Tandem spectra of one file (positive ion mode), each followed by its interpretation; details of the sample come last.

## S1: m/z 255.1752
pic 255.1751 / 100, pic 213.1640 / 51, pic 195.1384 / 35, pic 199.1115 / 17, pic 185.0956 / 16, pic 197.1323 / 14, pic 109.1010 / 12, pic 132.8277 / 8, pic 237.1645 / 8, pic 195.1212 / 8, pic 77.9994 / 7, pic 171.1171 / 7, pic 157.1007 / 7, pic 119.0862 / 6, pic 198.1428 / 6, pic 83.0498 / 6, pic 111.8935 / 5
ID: Best ion formula, uncertain: C18H23O+. Estimated probability 0.70. Retention 8.4 min.
Peaks:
  255.1751 C18H23O+ precursor
  237.1645 C18H21+ (H2O lost)
  213.1640 C16H21+ (C2H2O lost)
  199.1115 C14H15O+ (C4H8 lost)
  197.1323 C15H17+ (C3H6O lost)
  185.0956 C13H13O+ (C5H10 lost)
  171.1171 C13H15+ (C5H8O lost)
  157.1007 C12H13+ (C6H10O lost)
  119.0862 C9H11+
  109.1010 C8H13+
  83.0498 C5H7O+

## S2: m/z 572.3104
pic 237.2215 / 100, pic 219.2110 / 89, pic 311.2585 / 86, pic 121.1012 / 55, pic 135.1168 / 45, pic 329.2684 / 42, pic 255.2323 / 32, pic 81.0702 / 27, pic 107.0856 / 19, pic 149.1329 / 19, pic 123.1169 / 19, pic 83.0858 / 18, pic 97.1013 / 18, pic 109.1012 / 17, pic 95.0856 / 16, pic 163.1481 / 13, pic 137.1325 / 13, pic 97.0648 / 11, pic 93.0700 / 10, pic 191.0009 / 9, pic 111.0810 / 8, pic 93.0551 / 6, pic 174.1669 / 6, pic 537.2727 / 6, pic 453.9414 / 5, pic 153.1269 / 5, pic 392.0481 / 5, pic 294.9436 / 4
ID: Probably SQMG 16:1, C25H46O11S, as [M+NH4]+. Estimated probability 0.79. Retention 8.6 min.
Peaks:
  537.2727 C25H45O10S+ (H2O + NH3 lost)
  329.2684 C19H37O4+
  311.2585 C19H35O3+
  255.2323 C16H31O2+
  237.2215 C16H29O+
  219.2110 C16H27+
  191.0009 C6H7O5S+
  163.1481 C12H19+
  153.1269 C10H17O+
  149.1329 C11H17+
  137.1325 C10H17+
  135.1168 C10H15+
  123.1169 C9H15+
  121.1012 C9H13+
  111.0810 C7H11O+
  109.1012 C8H13+
  107.0856 C8H11+
  97.1013 C7H13+
  97.0648 C6H9O+
  95.0856 C7H11+
  93.0700 C7H9+
  93.0551 C3H9O3+
  83.0858 C6H11+
  81.0702 C6H9+

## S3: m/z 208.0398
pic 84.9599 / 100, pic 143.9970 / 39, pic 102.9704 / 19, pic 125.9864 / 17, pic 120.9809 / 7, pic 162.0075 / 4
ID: Probably not a sample metabolite as such: calcium adduct ion, CaC7H10N3O2+. Estimated probability 0.80. Retention 8.2 min.

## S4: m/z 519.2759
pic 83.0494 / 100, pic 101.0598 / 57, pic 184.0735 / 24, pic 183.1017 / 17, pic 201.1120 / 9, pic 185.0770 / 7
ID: By mass alone: 101.0598 C5H9O2+, 83.0494 C5H7O+. Candidate ion formulas, none certain: C20H43N2O13+ (93% of fragment height). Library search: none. Retention 8.5 min.

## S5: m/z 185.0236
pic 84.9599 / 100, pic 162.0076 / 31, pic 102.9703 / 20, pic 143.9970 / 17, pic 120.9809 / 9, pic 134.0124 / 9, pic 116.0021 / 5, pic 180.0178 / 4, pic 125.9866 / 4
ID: Probably not a sample metabolite as such: calcium adduct ion, CaC5H9N2O3+. Estimated probability 0.93. Retention 8.1 min.

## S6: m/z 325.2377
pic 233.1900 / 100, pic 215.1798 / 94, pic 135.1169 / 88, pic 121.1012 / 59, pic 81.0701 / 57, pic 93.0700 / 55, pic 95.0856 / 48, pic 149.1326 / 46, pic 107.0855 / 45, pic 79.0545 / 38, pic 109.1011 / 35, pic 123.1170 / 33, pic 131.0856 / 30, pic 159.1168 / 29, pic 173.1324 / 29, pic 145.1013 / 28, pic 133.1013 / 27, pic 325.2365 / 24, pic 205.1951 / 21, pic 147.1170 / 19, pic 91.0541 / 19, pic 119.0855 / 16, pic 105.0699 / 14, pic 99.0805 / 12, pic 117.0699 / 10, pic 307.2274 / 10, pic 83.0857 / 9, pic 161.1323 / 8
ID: Probably MG 16:3, C19H32O4, as [M+H]+. Estimated probability 0.88. Retention 8.3 min.
Peaks:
  325.2365 C19H33O4+ precursor
  307.2274 C19H31O3+ (H2O lost)
  233.1900 C16H25O+ (C3H8O3 lost)
  215.1798 C16H23+
  205.1951 C15H25+
  173.1324 C13H17+
  161.1323 C12H17+
  159.1168 C12H15+
  149.1326 C11H17+
  147.1170 C11H15+
  145.1013 C11H13+
  135.1169 C10H15+
  133.1013 C10H13+
  131.0856 C10H11+
  123.1170 C9H15+
  121.1012 C9H13+
  119.0855 C9H11+
  117.0699 C9H9+
  109.1011 C8H13+
  107.0855 C8H11+
  105.0699 C8H9+
  99.0805 C6H11O+
  95.0856 C7H11+
  93.0700 C7H9+
  91.0541 C7H7+
  83.0857 C6H11+
  81.0701 C6H9+
  79.0545 C6H7+

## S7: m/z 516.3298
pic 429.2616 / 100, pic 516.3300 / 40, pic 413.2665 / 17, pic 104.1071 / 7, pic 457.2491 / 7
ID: Best ion formula, uncertain: C28H47NNaO6+. Estimated probability 0.65. Retention 8.8 min.
Peaks:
  516.3300 C28H47NNaO6+ precursor
  429.2616 C24H38NaO5+ (C4H9NO lost)
  413.2665 C24H38NaO4+
  104.1071 C5H14NO+

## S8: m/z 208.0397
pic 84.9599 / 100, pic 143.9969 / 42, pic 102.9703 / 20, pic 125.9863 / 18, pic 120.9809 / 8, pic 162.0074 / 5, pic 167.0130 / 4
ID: Probably not a sample metabolite as such: calcium adduct ion, CaC7H10N3O2+. Estimated probability 0.80. Retention 8.4 min.

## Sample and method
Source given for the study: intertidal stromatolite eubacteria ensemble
MS platform: Q Exactive
Preparation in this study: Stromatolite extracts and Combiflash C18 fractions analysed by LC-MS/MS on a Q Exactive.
Material: stromatolite
Setting: intertidal pool
Flag: 7
Title: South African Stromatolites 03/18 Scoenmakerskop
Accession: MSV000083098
